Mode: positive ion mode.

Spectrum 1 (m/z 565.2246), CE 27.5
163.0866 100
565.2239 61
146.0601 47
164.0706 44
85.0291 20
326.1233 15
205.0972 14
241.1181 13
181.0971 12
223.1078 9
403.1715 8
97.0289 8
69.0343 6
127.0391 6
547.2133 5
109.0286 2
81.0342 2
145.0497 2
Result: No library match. Formula candidates: C23H37N2O14+, score 0.72. Under C23H37N2O14+: assigned ions: 547.2133 C23H35N2O13+, 403.1715 C17H27N2O9+, 326.1233 C15H20NO7+, 241.1181 C11H17N2O4+, 223.1078 C11H15N2O3+, 205.0972 C11H13N2O2+, 181.0971 C9H13N2O2+, 164.0706 C9H10NO2+, 163.0866 C9H11N2O+, 146.0601 C9H8NO+, 127.0391 C6H7O3+, 97.0289 C5H5O2+, 85.0291 C4H5O2+, 69.0343 C4H5O+. Precursor loses C12H20O10 to 241.1181.

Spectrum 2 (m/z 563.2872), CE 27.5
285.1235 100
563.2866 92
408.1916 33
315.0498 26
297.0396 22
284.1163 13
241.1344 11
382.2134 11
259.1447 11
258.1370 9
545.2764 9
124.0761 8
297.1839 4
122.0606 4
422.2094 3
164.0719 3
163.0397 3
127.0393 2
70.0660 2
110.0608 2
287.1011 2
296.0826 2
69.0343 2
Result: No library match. Formula candidates: C31H39N4O6+, score 0.23. By mass alone: 124.0761 C7H10NO+.

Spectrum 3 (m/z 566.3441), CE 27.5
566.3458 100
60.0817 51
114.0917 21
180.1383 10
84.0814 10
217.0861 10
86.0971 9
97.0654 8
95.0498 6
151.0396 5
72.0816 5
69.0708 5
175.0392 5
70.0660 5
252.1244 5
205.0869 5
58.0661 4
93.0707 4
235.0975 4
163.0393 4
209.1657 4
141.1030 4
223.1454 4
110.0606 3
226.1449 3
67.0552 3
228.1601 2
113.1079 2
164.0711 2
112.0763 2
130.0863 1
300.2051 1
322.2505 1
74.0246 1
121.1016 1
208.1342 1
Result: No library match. No formula scored well. By mass alone: 141.1030 C7H13N2O+, 114.0917 C6H12NO+, 110.0606 C6H8NO+, 97.0654 C6H9O+, 95.0498 C6H7O+, 86.0971 C5H12N+, 84.0814 C5H10N+. Often a marker: 86.0971 (leucine or isoleucine immonium), 84.0814 (lysine or pipecolate immonium); isomers are possible.

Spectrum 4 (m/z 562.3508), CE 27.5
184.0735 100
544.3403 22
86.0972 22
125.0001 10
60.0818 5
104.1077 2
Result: Probably PC 20:2, C28H52NO8P, as [M+H]+. (p = 0.80).
Peak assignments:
  544.3403 = C28H51NO7P+
  184.0735 = C5H15NO4P+
  125.0001 = C2H6O4P+
  86.0972 = C5H12N+
  60.0818 = C3H10N+

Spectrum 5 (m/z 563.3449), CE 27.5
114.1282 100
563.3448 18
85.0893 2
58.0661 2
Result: Best ion formula, uncertain: C30H43N8O3+. (p = 0.79).
Peak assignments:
  563.3448 = C30H43N8O3+ precursor
  114.1282 = C7H16N+

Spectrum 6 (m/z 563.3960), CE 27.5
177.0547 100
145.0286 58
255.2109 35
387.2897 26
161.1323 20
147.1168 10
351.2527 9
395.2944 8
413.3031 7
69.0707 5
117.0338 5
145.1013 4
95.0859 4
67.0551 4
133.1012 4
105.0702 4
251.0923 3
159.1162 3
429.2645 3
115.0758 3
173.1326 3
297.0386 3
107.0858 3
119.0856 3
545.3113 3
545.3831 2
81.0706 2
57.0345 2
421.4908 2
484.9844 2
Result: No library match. Formula candidates: C33H55O7+, score 0.72; C34H51N4O3+, score 0.08. Top candidate: [M+H]+ of C33H54O7. Under C33H55O7+: assigned ions: 387.2897 C25H39O3+, 351.2527 C21H35O4+, 255.2109 C19H27+, 177.0547 C10H9O3+, 161.1323 C12H17+, 147.1168 C11H15+, 145.1013 C11H13+, 145.0286 C9H5O2+, 117.0338 C8H5O+, 95.0859 C7H11+, 69.0707 C5H9+.

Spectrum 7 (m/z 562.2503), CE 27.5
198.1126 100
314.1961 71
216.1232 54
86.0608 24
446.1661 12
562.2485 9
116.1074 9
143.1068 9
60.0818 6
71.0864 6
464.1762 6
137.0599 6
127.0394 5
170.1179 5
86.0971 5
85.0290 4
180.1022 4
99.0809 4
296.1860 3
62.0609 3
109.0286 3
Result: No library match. Formula candidates: C25H40NO13+, score 0.84. Under C25H40NO13+: fragment formulas: 464.1762 C19H30NO12+, 446.1661 C19H28NO11+, 314.1961 C16H28NO5+, 216.1232 C10H18NO4+, 198.1126 C10H16NO3+, 170.1179 C9H16NO2+, 143.1068 C8H15O2+, 137.0599 C8H9O2+, 127.0394 C6H7O3+, 85.0290 C4H5O2+, 71.0864 C5H11+.

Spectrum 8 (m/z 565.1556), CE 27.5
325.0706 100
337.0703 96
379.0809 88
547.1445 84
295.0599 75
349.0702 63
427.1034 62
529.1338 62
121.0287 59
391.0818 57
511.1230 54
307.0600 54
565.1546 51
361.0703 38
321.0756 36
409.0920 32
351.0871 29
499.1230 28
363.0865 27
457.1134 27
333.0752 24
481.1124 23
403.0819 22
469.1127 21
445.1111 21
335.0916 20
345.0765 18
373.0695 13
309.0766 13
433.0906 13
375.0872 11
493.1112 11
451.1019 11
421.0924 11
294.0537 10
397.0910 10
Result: [M+H]+ of C26H28O14; probably Schaftoside, O=c1cc(-c2ccc(O)cc2)oc2c(C3OCC(O)C(O)C3O)c(O)c(C3OC(CO)C(O)C(O)C3O)c(O)c12 or a near isomer. (p = 0.88).
Possible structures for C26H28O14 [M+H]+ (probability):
  Schaftoside, O=c1cc(-c2ccc(O)cc2)oc2c(C3OCC(O)C(O)C3O)c(O)c(C3OC(CO)C(O)C(O)C3O)c(O)c12 25%
  Isoschaftoside, O=c1cc(-c2ccc(O)cc2)oc2c(C3OC(CO)C(O)C(O)C3O)c(O)c(C3OCC(O)C(O)C3O)c(O)c12 18%
  O=c1c(C2OCC(O)C(O)C2O)c(-c2ccc(O)cc2)oc2cc(O)c(C3OC(CO)C(O)C(O)C3O)c(O)c12 4%
  something else 53%
Peak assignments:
  565.1546 = C26H29O14+ precursor
  547.1445 = C26H27O13+
  529.1338 = C26H25O12+
  511.1230 = C26H23O11+
  499.1230 = C25H23O11+
  481.1124 = C25H21O10+
  469.1127 = C24H21O10+
  457.1134 = C23H21O10+
  451.1019 = C24H19O9+
  427.1034 = C22H19O9+
  421.0924 = C23H17O8+
  403.0819 = C23H15O7+
  351.0871 = C20H15O6+
  337.0703 = C19H13O6+
  335.0916 = C20H15O5+
  325.0706 = C18H13O6+
  321.0756 = C19H13O5+
  309.0766 = C18H13O5+
  307.0600 = C18H11O5+
  295.0599 = C17H11O5+
  294.0537 = C17H10O5+•
  121.0287 = C7H5O2+

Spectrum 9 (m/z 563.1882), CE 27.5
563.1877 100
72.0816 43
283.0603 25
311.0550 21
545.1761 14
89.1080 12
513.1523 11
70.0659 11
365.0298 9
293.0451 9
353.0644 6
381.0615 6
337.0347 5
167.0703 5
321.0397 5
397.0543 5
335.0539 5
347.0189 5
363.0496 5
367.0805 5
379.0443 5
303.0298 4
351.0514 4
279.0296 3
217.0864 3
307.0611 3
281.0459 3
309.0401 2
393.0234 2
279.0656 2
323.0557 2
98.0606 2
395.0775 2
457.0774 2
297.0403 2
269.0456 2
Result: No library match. No formula scored well. By mass alone: 98.0606 C5H8NO+, 89.1080 C4H13N2+.

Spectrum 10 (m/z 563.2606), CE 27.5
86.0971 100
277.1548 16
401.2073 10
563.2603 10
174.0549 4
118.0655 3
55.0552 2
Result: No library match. Formula candidates: C28H39N2O10+, score 0.46. Precursor loses C6H10O5 to 401.2073. By mass alone: 86.0971 C5H12N+. Often a marker: 86.0971 (leucine or isoleucine immonium); isomers are possible.

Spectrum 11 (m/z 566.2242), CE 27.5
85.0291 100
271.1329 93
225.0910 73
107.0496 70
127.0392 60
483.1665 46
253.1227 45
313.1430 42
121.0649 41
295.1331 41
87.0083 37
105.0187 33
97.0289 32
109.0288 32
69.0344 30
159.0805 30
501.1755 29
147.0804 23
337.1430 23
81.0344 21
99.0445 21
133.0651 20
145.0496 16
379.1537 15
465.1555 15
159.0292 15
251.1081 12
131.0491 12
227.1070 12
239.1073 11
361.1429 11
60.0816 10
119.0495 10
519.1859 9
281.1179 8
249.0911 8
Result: C27H36NO12+; most likely C27H32O12 as [M+NH4]+. No structure assigned. (p = 0.73).
Peak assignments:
  519.1859 = C26H31O11+
  501.1755 = C26H29O10+
  483.1665 = C26H27O9+
  465.1555 = C26H25O8+
  337.1430 = C21H21O4+
  313.1430 = C19H21O4+
  295.1331 = C19H19O3+
  281.1179 = C18H17O3+
  271.1329 = C17H19O3+
  253.1227 = C17H17O2+
  251.1081 = C17H15O2+
  249.0911 = C17H13O2+
  239.1073 = C16H15O2+
  227.1070 = C15H15O2+
  225.0910 = C15H13O2+
  159.0805 = C11H11O+
  159.0292 = C6H7O5+
  147.0804 = C10H11O+
  145.0496 = C6H9O4+
  133.0651 = C9H9O+
  131.0491 = C9H7O+
  127.0392 = C6H7O3+
  121.0649 = C8H9O+
  119.0495 = C8H7O+
  109.0288 = C6H5O2+
  107.0496 = C7H7O+
  105.0187 = C3H5O4+
  99.0445 = C5H7O2+
  97.0289 = C5H5O2+
  87.0083 = C3H3O3+
  85.0291 = C4H5O2+
  81.0344 = C5H5O+
  69.0344 = C4H5O+

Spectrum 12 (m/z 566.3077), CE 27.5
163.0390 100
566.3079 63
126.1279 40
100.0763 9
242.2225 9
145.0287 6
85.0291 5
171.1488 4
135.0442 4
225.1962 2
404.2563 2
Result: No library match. Formula candidates: C28H44N3O9+, score 0.47. By mass alone: 126.1279 C8H16N+, 100.0763 C5H10NO+, 85.0291 C4H5O2+.

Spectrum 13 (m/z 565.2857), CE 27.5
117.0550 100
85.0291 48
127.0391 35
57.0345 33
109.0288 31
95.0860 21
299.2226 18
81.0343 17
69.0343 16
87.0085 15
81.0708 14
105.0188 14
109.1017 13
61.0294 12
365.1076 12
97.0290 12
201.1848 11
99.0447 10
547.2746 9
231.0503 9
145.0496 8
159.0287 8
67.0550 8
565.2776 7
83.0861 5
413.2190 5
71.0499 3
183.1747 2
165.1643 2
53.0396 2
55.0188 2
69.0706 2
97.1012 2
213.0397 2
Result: C26H45O13+; most likely C26H44O13 as [M+H]+. No structure assigned. (p = 0.89).
Peak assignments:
  547.2746 = C26H43O12+
  413.2190 = C21H33O8+
  365.1076 = C14H21O11+
  299.2226 = C17H31O4+
  231.0503 = C9H11O7+
  201.1848 = C12H25O2+
  159.0287 = C6H7O5+
  145.0496 = C6H9O4+
  127.0391 = C6H7O3+
  117.0550 = C5H9O3+
  109.1017 = C8H13+
  109.0288 = C6H5O2+
  105.0188 = C3H5O4+
  99.0447 = C5H7O2+
  97.0290 = C5H5O2+
  95.0860 = C7H11+
  87.0085 = C3H3O3+
  85.0291 = C4H5O2+
  83.0861 = C6H11+
  81.0708 = C6H9+
  81.0343 = C5H5O+
  69.0343 = C4H5O+
  67.0550 = C5H7+
  61.0294 = C2H5O2+
  57.0345 = C3H5O+

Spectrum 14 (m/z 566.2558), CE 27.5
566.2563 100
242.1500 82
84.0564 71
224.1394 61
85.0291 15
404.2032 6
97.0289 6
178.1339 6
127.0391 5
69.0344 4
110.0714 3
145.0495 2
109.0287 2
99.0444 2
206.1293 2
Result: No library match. No formula scored well. Precursor loses C12H20O10 to 242.1500. By mass alone: 127.0391 C6H7O3+, 97.0289 C5H5O2+, 85.0291 C4H5O2+.

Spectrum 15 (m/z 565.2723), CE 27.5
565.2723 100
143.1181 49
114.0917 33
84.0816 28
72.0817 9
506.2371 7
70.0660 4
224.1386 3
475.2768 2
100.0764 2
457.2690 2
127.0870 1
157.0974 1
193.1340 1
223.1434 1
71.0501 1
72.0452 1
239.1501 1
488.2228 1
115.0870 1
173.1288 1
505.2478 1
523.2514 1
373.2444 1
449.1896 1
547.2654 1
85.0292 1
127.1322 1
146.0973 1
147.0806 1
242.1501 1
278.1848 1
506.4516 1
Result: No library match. No formula scored well. By mass alone: 143.1181 C7H15N2O+, 114.0917 C6H12NO+.

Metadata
Source given for the study: Selaginella moellendorffii
Instrument: Q Exactive
Study: Reference metabolome of Selaginella moellendorffii, several tissues, redundant spectra removed
